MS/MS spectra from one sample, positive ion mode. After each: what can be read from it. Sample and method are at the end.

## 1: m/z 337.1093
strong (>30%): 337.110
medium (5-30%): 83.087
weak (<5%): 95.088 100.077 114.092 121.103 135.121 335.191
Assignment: Ion formula probably C18H18NaO5+. This scan alone may not settle the call. It comes off at 579 s.

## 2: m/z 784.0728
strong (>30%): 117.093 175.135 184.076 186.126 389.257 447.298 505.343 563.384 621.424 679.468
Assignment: Unknown. It comes off at 578 s.

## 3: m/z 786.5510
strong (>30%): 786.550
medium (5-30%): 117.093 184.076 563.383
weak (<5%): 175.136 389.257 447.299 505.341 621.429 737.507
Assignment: Ion formula probably C44H78NNaO7P+. Another ion of the same compound would help confirm this. Estimated probability 0.72. It comes off at 576 s.

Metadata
Sample origin: Homo sapiens
Acquired on: maXis
Preparation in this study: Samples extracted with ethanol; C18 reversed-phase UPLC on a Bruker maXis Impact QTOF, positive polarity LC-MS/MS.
Material: oral cavity swab
Method: C18 RP-UPLC maXis Impact positive mode
Clinical group: healthy late preterm infant
MassIVE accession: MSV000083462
